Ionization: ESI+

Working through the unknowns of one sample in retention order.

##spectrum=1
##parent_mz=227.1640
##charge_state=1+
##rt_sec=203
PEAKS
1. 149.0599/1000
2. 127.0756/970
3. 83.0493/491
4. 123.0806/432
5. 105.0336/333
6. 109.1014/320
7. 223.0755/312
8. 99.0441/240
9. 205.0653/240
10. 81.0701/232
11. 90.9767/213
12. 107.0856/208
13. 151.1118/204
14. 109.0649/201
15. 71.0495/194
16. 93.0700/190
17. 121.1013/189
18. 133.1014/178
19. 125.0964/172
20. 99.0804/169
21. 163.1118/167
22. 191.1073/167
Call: C13H23O3+; most likely C13H22O3 as [M+H]+. No structure assigned. Estimated probability 0.97.
Fragment ions: 71.0495: C4H7O+; 81.0701: C6H9+; 83.0493: C5H7O+; 93.0700: C7H9+; 99.0441: C5H7O2+; 99.0804: C6H11O+; 105.0336: C7H5O+; 107.0856: C8H11+; 109.0649: C7H9O+; 109.1014: C8H13+; 121.1013: C9H13+; 123.0806: C8H11O+; 125.0964: C8H13O+; 127.0756: C7H11O2+; 133.1014: C10H13+ loss of C3H10O3; 151.1118: C10H15O+ loss of C3H8O2; 163.1118: C11H15O+ loss of C2H8O2

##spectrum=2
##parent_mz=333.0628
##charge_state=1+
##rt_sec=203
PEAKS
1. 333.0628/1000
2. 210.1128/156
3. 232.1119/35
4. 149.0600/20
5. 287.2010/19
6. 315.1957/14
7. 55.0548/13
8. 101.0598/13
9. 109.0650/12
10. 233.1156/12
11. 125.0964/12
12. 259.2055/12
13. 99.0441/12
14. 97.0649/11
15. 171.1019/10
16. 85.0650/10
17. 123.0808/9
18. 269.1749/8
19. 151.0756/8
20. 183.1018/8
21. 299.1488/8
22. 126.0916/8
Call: Composition C12H14N4NaO4S+; not identified further. Another ion of the same compound would help confirm this.

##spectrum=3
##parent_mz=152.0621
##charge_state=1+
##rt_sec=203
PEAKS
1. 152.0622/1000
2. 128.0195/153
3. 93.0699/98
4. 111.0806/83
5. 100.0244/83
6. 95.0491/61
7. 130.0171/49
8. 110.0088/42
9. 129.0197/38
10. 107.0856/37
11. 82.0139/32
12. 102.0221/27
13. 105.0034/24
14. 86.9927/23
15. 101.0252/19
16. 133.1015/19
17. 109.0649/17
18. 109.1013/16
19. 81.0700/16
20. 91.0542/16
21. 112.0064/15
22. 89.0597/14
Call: Low-mass fragments fit 89.0597 C4H9O2+.

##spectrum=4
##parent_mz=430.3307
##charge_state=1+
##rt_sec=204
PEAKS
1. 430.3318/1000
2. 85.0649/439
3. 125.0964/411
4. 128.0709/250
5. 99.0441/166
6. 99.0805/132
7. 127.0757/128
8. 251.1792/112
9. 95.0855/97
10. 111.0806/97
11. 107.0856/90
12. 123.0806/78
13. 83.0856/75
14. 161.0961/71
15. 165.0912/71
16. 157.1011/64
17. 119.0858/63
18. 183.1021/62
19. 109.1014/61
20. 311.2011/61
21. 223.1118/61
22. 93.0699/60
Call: C27H44NO3+; most likely C27H43NO3 as [M+H]+. No structure assigned. This scan alone may not settle the call. Estimated probability 0.77.
Fragment ions: 83.0856: C6H11+; 85.0649: C5H9O+; 93.0699: C7H9+; 95.0855: C7H11+; 99.0441: C5H7O2+; 99.0805: C6H11O+; 107.0856: C8H11+; 109.1014: C8H13+; 111.0806: C7H11O+; 119.0858: C9H11+; 123.0806: C8H11O+; 125.0964: C8H13O+; 127.0757: C7H11O2+; 128.0709: C6H10NO2+; 157.1011: C12H13+; 161.0961: C11H13O+; 165.0912: C10H13O2+; 183.1021: C10H15O3+; 223.1118: C16H15O+; 430.3318: C27H44NO3+ precursor

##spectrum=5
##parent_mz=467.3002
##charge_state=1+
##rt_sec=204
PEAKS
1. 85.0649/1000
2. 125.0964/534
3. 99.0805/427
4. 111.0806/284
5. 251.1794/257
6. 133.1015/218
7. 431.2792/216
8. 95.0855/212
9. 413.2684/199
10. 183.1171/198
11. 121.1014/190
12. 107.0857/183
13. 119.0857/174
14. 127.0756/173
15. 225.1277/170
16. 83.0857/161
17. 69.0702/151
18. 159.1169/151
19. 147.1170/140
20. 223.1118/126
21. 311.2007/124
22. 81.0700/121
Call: Ion formula probably C26H43O7+. This scan alone may not settle the call. Estimated probability 0.89.
Fragment ions: 69.0702: C5H9+; 81.0700: C6H9+; 83.0857: C6H11+; 85.0649: C5H9O+; 95.0855: C7H11+; 99.0805: C6H11O+; 107.0857: C8H11+; 111.0806: C7H11O+; 119.0857: C9H11+; 121.1014: C9H13+; 125.0964: C8H13O+; 127.0756: C7H11O2+; 133.1015: C10H13+; 147.1170: C11H15+; 159.1169: C12H15+; 183.1171: C14H15+; 223.1118: C16H15O+; 225.1277: C16H17O+; 251.1794: C19H23+; 413.2684: C26H37O4+ loss of 3 H2O; 431.2792: C26H39O5+ loss of 2 H2O

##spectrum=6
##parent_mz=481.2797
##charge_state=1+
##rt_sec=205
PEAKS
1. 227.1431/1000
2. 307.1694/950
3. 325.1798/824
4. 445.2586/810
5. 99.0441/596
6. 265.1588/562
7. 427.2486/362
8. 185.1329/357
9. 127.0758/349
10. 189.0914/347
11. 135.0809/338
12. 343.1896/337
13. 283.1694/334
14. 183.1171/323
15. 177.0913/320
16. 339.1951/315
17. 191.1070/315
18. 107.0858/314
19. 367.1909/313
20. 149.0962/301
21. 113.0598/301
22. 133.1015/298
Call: Ion formula probably C26H41O8+. Another ion of the same compound would help confirm this. Estimated probability 0.71.
Fragment ions: 99.0441: C5H7O2+; 107.0858: C8H11+; 113.0598: C6H9O2+; 127.0758: C7H11O2+; 133.1015: C10H13+; 135.0809: C9H11O+; 149.0962: C10H13O+; 177.0913: C11H13O2+; 183.1171: C14H15+; 185.1329: C14H17+; 189.0914: C12H13O2+; 191.1070: C12H15O2+; 227.1431: C16H19O+; 367.1909: C23H27O4+; 427.2486: C26H35O5+ loss of 3 H2O; 445.2586: C26H37O6+ loss of 2 H2O

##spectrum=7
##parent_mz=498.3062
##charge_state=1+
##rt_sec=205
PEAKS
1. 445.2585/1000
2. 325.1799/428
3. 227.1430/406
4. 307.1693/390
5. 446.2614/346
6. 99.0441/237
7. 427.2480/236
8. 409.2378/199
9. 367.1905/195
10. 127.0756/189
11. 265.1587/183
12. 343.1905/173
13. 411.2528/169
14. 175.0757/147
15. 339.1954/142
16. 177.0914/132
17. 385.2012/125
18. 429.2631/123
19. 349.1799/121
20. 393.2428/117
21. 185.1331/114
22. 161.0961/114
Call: C26H44NO8+; most likely C26H40O8 as [M+NH4]+. No structure assigned. Estimated probability 0.81.
Fragment ions: 99.0441: C5H7O2+; 127.0756: C7H11O2+; 161.0961: C11H13O+; 175.0757: C11H11O2+; 177.0914: C11H13O2+; 185.1331: C14H17+; 227.1430: C16H19O+; 265.1587: C19H21O+; 367.1905: C23H27O4+; 385.2012: C23H29O5+; 409.2378: C26H33O4+ loss of H11NO4; 427.2480: C26H35O5+ loss of H9NO3; 445.2585: C26H37O6+ loss of 2 H2O + NH3

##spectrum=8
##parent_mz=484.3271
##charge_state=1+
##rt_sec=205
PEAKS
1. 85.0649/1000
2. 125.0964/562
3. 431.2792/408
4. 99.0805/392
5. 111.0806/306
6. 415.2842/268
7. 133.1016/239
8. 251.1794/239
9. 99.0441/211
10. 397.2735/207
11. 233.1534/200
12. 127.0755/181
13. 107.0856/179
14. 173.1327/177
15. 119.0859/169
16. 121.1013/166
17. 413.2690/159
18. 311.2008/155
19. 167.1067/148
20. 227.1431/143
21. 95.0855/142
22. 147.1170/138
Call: Ion formula probably C26H46NO7+. Estimated probability 0.63.
Fragment ions: 85.0649: C5H9O+; 95.0855: C7H11+; 99.0441: C5H7O2+; 99.0805: C6H11O+; 107.0856: C8H11+; 111.0806: C7H11O+; 119.0859: C9H11+; 121.1013: C9H13+; 125.0964: C8H13O+; 127.0755: C7H11O2+; 133.1016: C10H13+; 147.1170: C11H15+; 167.1067: C10H15O2+; 173.1327: C13H17+; 227.1431: C16H19O+; 233.1534: C15H21O2+; 251.1794: C19H23+; 413.2690: C26H37O4+ loss of H9NO3; 431.2792: C26H39O5+ loss of 2 H2O + NH3

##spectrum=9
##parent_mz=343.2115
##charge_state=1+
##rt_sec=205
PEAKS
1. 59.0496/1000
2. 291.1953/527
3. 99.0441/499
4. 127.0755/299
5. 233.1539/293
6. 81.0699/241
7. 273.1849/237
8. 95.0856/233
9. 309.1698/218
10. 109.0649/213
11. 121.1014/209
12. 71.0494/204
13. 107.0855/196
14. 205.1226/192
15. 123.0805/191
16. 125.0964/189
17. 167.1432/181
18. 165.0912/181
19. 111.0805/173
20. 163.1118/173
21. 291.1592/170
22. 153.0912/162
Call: Ion formula probably C18H31O6+. Estimated probability 0.78.
Fragment ions: 59.0496: C3H7O+; 71.0494: C4H7O+; 81.0699: C6H9+; 95.0856: C7H11+; 99.0441: C5H7O2+; 107.0855: C8H11+; 109.0649: C7H9O+; 111.0805: C7H11O+; 121.1014: C9H13+; 123.0805: C8H11O+; 125.0964: C8H13O+; 127.0755: C7H11O2+; 153.0912: C9H13O2+; 163.1118: C11H15O+; 165.0912: C10H13O2+; 167.1432: C11H19O+; 233.1539: C15H21O2+; 291.1592: C17H23O4+ loss of CH8O2; 309.1698: C17H25O5+ loss of CH6O

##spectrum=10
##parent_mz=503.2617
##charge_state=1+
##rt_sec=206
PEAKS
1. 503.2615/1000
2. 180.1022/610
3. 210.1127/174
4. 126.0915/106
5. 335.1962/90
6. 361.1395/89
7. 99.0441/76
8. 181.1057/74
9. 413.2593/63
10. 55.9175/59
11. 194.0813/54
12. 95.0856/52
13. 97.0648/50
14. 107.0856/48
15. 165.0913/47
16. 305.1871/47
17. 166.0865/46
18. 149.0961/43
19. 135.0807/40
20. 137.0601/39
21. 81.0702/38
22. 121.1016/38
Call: Ion formula probably C26H40NaO8+. Another ion of the same compound would help confirm this.

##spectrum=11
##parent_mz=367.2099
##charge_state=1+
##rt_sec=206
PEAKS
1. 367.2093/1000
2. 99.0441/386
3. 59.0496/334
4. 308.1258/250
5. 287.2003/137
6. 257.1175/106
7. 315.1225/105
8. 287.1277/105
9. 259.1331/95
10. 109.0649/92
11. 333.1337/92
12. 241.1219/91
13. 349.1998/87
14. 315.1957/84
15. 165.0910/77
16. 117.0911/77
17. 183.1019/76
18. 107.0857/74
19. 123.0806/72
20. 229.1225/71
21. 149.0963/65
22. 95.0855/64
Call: Ion formula probably C18H32NaO6+. This scan alone may not settle the call. Estimated probability 0.88.
Fragment ions: 59.0496: C3H7O+; 95.0855: C7H11+; 99.0441: C5H7O2+; 107.0857: C8H11+; 109.0649: C7H9O+; 117.0911: C6H13O2+; 123.0806: C8H11O+; 149.0963: C10H13O+; 165.0910: C10H13O2+; 183.1019: C10H15O3+; 229.1225: C15H17O2+; 349.1998: C18H30NaO5+ loss of H2O; 367.2093: C18H32NaO6+ precursor

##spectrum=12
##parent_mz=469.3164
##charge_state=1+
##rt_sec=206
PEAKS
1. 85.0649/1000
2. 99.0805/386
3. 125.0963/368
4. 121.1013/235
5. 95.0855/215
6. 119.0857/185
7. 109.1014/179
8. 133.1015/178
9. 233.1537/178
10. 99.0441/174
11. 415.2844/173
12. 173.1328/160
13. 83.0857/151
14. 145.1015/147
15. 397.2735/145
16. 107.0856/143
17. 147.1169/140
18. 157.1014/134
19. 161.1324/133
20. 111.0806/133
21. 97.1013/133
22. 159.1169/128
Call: Ion formula probably C26H45O7+. Estimated probability 0.57.
Fragment ions: 83.0857: C6H11+; 85.0649: C5H9O+; 95.0855: C7H11+; 97.1013: C7H13+; 99.0441: C5H7O2+; 99.0805: C6H11O+; 107.0856: C8H11+; 109.1014: C8H13+; 111.0806: C7H11O+; 119.0857: C9H11+; 121.1013: C9H13+; 125.0963: C8H13O+; 133.1015: C10H13+; 145.1015: C11H13+; 147.1169: C11H15+; 157.1014: C12H13+; 159.1169: C12H15+; 161.1324: C12H17+; 173.1328: C13H17+; 233.1537: C15H21O2+; 397.2735: C26H37O3+ loss of H8O4; 415.2844: C26H39O4+ loss of 3 H2O

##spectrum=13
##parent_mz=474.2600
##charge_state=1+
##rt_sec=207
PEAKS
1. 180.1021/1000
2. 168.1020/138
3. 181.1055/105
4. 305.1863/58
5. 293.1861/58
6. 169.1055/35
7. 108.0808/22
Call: Candidate ion formulas, none certain: C25H36N3O6+ 0.54. The first would be C25H35N3O6 as [M+H]+. If C25H36N3O6+: peaks explained: 305.1863 C17H25N2O3+, 293.1861 C16H25N2O3+, 180.1021 C10H14NO2+, 168.1020 C9H14NO2+.

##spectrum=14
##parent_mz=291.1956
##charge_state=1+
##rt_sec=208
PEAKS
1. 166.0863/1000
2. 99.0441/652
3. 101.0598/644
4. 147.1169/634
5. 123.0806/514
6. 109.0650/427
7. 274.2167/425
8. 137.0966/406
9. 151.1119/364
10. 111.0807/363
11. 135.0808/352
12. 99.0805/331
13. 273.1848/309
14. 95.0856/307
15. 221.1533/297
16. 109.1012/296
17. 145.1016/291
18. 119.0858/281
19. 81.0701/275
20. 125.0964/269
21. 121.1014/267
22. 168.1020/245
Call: Composition C18H27O3+; not identified further. Estimated probability 1.00.
Fragment ions: 81.0701: C6H9+; 95.0856: C7H11+; 99.0441: C5H7O2+; 99.0805: C6H11O+; 101.0598: C5H9O2+; 109.0650: C7H9O+; 109.1012: C8H13+; 111.0807: C7H11O+; 119.0858: C9H11+; 121.1014: C9H13+; 123.0806: C8H11O+; 125.0964: C8H13O+; 135.0808: C9H11O+; 137.0966: C9H13O+; 145.1016: C11H13+; 147.1169: C11H15+; 151.1119: C10H15O+; 221.1533: C14H21O2+ loss of C4H6O; 273.1848: C18H25O2+ loss of H2O

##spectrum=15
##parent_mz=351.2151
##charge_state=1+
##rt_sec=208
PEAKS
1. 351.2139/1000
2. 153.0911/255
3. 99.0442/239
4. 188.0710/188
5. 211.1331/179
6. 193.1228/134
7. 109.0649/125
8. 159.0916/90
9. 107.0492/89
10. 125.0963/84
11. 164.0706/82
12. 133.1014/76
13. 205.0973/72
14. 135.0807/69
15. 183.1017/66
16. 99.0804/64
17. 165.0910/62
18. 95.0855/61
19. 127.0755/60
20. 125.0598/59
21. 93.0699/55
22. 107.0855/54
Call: Low-mass fragments fit 159.0916 C10H11N2+, 135.0807 C9H11O+, 133.1014 C10H13+, 127.0755 C7H11O2+, 125.0963 C8H13O+, 125.0598 C7H9O2+, 109.0649 C7H9O+, 107.0855 C8H11+, 107.0492 C7H7O+, 99.0804 C6H11O+, 99.0442 C5H7O2+, 95.0855 C7H11+, 93.0699 C7H9+. Often a marker: 159.0916 (tryptophan immonium); isomers are possible. Candidate ion formulas, none certain: C16H27N6O3+ 0.40.

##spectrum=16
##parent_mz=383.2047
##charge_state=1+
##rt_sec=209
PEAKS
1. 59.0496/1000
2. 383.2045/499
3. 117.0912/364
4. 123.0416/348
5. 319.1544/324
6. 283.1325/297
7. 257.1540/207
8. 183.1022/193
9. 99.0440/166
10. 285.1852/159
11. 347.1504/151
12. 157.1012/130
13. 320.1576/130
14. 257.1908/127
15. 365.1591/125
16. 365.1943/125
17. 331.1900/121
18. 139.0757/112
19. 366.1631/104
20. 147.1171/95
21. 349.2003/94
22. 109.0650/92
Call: Ion formula probably C18H32NaO7+. Another ion of the same compound would help confirm this. Estimated probability 0.69.
Fragment ions: 59.0496: C3H7O+; 99.0440: C5H7O2+; 109.0650: C7H9O+; 117.0912: C6H13O2+; 123.0416: C5H8NaO2+; 139.0757: C8H11O2+; 147.1171: C11H15+; 157.1012: C12H13+; 183.1022: C10H15O3+; 257.1540: C17H21O2+; 365.1943: C18H30NaO6+ loss of H2O; 383.2045: C18H32NaO7+ precursor

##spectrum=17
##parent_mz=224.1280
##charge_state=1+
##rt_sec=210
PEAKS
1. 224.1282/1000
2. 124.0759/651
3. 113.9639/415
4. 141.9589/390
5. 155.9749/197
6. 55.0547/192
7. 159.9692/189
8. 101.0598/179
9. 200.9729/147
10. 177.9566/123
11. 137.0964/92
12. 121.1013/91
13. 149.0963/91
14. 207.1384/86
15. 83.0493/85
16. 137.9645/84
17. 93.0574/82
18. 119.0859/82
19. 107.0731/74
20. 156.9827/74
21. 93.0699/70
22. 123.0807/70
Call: Composition C12H18NO3+; not identified further. This scan alone may not settle the call. Estimated probability 0.97.
Fragment ions: 55.0547: C4H7+; 83.0493: C5H7O+; 93.0574: C6H7N+•; 93.0699: C7H9+; 101.0598: C5H9O2+; 107.0731: C7H9N+•; 119.0859: C9H11+; 121.1013: C9H13+; 123.0807: C8H11O+; 124.0759: C7H10NO+; 137.0964: C9H13O+ loss of C3H5NO2; 149.0963: C10H13O+ loss of C2H5NO2; 224.1282: C12H18NO3+ precursor

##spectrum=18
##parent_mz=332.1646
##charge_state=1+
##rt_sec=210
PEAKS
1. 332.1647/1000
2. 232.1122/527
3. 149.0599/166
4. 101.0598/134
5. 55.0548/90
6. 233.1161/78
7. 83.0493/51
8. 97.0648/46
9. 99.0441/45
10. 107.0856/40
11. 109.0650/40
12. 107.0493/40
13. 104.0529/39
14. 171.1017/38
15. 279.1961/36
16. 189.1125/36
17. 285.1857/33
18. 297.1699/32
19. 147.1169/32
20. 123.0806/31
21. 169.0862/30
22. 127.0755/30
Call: C22H22NO2+; most likely C22H22NO2 as [M]+. No structure assigned. This scan alone may not settle the call. Estimated probability 0.81.
Possible structures for C22H22NO2 [M]+ (probability): 5-(3,5-diphenylpyridin-1-ium-1-yl)pentanoic acid, O=C(O)CCCC[n+]1cc(-c2ccccc2)cc(-c2ccccc2)c1 0.39; O=C(O)CCCC[n+]1ccc(C=Cc2cccc3ccccc23)cc1 (in silico) 0.05; not listed 0.56
Fragment ions: 55.0548: C4H7+; 83.0493: C5H7O+; 97.0648: C6H9O+; 99.0441: C5H7O2+; 101.0598: C5H9O2+; 107.0493: C7H7O+; 107.0856: C8H11+; 109.0650: C7H9O+; 123.0806: C8H11O+; 127.0755: C7H11O2+; 147.1169: C11H15+; 149.0599: C9H9O2+; 232.1122: C17H14N+; 332.1647: C22H22NO2+ precursor

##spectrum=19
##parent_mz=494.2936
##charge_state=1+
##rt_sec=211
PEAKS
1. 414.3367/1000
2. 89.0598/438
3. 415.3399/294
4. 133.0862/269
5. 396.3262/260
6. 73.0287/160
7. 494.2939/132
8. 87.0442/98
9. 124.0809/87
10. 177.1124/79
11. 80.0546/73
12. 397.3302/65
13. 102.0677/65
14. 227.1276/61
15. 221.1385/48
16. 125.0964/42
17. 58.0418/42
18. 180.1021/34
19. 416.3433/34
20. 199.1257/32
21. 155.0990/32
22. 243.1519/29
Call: C27H44NO5S+; most likely C27H43NO5S as [M+H]+. No structure assigned. Estimated probability 0.72.
Fragment ions: 73.0287: C3H5O2+; 87.0442: C4H7O2+; 125.0964: C8H13O+; 227.1276: C12H19O4+; 396.3262: C27H42NO+ loss of H2O4S; 414.3367: C27H44NO2+ loss of SO3; 494.2939: C27H44NO5S+ precursor

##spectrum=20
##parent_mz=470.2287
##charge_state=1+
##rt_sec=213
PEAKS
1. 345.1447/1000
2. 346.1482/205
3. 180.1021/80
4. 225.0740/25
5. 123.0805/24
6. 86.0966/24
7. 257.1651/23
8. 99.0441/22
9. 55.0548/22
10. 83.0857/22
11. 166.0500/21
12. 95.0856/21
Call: Candidate ion formulas, none certain: C25H32N3O6+ 0.43.

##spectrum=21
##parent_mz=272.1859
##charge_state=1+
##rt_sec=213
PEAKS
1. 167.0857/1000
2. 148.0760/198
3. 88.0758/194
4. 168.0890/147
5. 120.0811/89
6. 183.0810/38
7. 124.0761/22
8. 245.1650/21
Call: Ion formula probably C14H26NO4+. Some main peaks are unassigned, so the spectrum may be mixed.

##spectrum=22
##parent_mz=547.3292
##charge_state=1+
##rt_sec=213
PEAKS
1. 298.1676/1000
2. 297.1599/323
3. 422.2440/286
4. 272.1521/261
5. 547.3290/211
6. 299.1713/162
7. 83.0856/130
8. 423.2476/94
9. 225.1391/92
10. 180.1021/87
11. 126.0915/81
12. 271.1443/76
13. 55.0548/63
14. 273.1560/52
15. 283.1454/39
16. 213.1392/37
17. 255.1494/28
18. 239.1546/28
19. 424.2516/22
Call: Ion formula probably C32H43N4O4+. This scan alone may not settle the call. Estimated probability 0.64.
Fragment ions: 55.0548: C4H7+; 83.0856: C6H11+; 126.0915: C7H12NO+; 180.1021: C10H14NO2+; 225.1391: C15H17N2+; 271.1443: C16H19N2O2+; 272.1521: C16H20N2O2+•; 297.1599: C18H21N2O2+; 298.1676: C18H22N2O2+•; 422.2440: C25H32N3O3+; 547.3290: C32H43N4O4+ precursor
